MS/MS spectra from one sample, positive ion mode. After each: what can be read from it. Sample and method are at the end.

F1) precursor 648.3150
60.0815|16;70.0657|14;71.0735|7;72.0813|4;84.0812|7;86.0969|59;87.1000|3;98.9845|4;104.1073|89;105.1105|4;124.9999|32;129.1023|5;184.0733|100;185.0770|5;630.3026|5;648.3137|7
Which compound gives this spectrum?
Small ions: 104.1073 C5H14NO+, 86.0969 C5H12N+, 60.0815 C3H10N+. Commonly read as 104.1073 (choline), though other structures fit. No confident formula. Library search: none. Retention time: 134 s.

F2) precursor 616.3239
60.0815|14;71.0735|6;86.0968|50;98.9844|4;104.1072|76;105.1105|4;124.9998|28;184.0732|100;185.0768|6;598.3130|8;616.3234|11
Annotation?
Peaks explained: 184.0732 C5H15NO4P+, 104.1072 C5H14NO+. A weak lead: LPC 22:6;O3, C30H50NO10P, [M+H]+. Retention time: 143 s.

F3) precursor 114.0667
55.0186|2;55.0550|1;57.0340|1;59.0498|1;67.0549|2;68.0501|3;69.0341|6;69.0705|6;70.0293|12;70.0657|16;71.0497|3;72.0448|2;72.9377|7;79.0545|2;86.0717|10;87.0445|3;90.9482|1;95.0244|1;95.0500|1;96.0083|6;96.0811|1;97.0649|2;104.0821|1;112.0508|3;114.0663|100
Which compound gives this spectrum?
Mass differences fit CO to 86.0717. Small ions: 70.0657 C4H8N+, 70.0293 C3H4NO+, 69.0341 C4H5O+. Commonly read as 70.0657 (proline immonium), though other structures fit. No confident formula. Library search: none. Retention time: 131 s.

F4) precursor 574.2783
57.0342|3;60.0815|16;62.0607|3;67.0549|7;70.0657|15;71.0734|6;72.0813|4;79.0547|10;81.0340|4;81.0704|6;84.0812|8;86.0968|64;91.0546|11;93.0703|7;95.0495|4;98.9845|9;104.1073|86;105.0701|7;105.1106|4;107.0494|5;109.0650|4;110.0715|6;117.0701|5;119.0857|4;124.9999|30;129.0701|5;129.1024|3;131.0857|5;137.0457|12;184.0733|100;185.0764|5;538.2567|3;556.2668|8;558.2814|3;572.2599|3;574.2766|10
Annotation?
Small ions: 104.1073 C5H14NO+, 86.0968 C5H12N+, 60.0815 C3H10N+. Commonly read as 104.1073 (choline), though other structures fit. Formula candidates: C32H41NNaO7+ (97% of fragment height). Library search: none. Retention time: 141 s.

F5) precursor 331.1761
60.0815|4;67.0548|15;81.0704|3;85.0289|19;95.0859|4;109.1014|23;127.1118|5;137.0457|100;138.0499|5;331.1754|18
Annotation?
Formula candidates: C17H23N4O3+ (90% of fragment height). If right, neutral C17H22N4O3, [M+H]+. If C17H23N4O3+: main product ions: 137.0457 C5H5N4O+, 109.1014 C8H13+, 85.0289 C4H5O2+, 67.0548 C5H7+. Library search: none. Retention time: 142 s.

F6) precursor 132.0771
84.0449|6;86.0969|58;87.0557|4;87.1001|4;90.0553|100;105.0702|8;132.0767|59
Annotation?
Likely Creatine, CN(CC(=O)O)C(=N)N (C4H9N3O2, [M+H]+). Retention time: 132 s.
Ranked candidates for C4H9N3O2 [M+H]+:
  0.87 Creatine, CN(CC(=O)O)C(=N)N
  0.13 not listed

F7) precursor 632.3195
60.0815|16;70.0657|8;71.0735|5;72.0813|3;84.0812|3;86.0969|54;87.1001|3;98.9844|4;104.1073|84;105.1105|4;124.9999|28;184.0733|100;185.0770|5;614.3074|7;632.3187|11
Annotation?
Small ions: 104.1073 C5H14NO+, 86.0969 C5H12N+, 60.0815 C3H10N+. Commonly read as 104.1073 (choline), though other structures fit. Formula candidates: C35H47NNaO8+ (86% of fragment height). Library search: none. Retention time: 138 s.

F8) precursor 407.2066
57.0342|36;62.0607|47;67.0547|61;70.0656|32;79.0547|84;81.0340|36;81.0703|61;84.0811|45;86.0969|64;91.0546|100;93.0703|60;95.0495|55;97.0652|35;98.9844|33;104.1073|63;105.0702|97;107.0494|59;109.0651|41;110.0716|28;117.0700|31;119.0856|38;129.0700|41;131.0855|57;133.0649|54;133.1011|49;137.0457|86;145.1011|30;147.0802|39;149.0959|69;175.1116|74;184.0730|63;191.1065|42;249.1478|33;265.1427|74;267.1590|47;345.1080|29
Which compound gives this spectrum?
Small ions: 105.0702 C8H9+, 91.0546 C7H7+, 79.0547 C6H7+. Commonly read as 91.0546 (benzyl or tropylium), though other structures fit. Formula candidates: C23H27N4O3+ (95% of fragment height). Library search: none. Retention time: 137 s.

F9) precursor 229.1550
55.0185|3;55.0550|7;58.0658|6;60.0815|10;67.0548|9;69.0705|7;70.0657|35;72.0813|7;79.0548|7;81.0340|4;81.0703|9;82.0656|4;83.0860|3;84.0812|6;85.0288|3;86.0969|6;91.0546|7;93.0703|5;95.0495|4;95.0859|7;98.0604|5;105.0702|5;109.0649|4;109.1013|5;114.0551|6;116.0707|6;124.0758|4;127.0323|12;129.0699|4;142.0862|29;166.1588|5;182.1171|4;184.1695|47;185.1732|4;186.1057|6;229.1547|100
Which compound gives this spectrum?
Best ion formula, uncertain: C11H21N2O3+. This scan alone may not settle the call. Retention time: 134 s.

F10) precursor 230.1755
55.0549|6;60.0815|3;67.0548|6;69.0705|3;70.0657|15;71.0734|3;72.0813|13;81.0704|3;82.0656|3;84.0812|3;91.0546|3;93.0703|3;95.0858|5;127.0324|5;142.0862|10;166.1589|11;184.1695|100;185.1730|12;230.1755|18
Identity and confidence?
Fragment formulas: 184.1695 C11H22NO+, 166.1589 C11H20N+, 142.0862 C7H12NO2+, 72.0813 C4H10N+, 70.0657 C4H8N+, 55.0549 C4H7+. Likely formula C12H23NO3 ([M+H]+, ion C12H24NO3+). Class: Carboxylic acids and derivatives. Retention time: 135 s.

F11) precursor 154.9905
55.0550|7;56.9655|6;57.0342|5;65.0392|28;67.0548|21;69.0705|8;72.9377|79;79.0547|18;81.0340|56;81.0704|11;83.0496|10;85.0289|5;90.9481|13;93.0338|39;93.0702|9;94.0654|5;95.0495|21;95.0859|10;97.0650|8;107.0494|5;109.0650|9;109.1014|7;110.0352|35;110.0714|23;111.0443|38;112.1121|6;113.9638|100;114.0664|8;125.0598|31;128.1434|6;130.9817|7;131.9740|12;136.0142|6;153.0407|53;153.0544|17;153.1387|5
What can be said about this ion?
Likely iron adduct ion: FeC4H7N2O+. Retention time: 128 s.

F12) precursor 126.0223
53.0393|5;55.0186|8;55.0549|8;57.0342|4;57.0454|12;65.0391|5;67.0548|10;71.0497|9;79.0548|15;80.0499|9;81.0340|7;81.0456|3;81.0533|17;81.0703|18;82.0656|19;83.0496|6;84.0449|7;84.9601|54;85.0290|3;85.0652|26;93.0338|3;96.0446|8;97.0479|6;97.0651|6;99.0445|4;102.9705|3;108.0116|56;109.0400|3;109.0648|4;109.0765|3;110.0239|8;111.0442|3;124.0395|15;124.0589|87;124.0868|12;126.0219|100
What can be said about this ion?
Mass differences fit H2O to 108.0116. Composition C2H8NO3S+; not identified further. Much of the strong signal is not assigned to this ion. Retention time: 129 s.

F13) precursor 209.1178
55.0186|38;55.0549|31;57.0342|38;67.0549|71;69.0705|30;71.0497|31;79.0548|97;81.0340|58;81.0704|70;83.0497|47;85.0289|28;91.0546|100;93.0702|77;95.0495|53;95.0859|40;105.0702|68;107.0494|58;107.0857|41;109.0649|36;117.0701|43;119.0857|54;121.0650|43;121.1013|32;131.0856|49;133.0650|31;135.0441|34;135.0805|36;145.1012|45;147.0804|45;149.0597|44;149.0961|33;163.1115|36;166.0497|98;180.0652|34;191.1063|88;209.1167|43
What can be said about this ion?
Small ions: 93.0702 C7H9+, 91.0546 C7H7+, 79.0548 C6H7+. Commonly read as 91.0546 (benzyl or tropylium), though other structures fit. No confident formula. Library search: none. Retention time: 131 s.

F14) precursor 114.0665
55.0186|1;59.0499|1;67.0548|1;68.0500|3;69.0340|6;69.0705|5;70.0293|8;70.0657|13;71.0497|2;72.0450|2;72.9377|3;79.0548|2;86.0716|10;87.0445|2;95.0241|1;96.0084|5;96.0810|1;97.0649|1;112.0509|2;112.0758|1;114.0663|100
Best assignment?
Mass differences fit CO to 86.0716. Main product ions: 86.0716 C3H8N3+, 72.0450 C3H6NO+, 70.0293 C3H4NO+. Likely formula C4H7N3O ([M+H]+, ion C4H8N3O+). Retention time: 141 s.

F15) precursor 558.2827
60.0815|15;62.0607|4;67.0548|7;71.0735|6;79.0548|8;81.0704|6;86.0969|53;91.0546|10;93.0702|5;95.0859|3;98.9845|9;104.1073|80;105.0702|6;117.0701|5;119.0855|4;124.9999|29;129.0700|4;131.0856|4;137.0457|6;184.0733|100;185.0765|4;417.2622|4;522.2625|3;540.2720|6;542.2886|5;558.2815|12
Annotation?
Formula candidates: C27H45NO9P+ (94% of fragment height); C32H41NNaO6+ (97% of fragment height). If right, neutral C27H44NO9P, [M+H]+. If C27H45NO9P+: assigned ions: 184.0733 C5H15NO4P+, 124.9999 C2H6O4P+, 104.1073 C5H14NO+, 91.0546 C7H7+, 86.0969 C5H12N+, 60.0815 C3H10N+. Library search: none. Retention time: 147 s.

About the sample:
Sample origin: Mus musculus
Mass spectrometer: Q Exactive
Study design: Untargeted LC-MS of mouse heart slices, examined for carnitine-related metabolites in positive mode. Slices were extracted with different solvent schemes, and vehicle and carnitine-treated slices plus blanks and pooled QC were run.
Method: C8 column, positive mode, Q Exactive
Extract: dichloromethane-methanol (3:1)
Material: heart slices
Data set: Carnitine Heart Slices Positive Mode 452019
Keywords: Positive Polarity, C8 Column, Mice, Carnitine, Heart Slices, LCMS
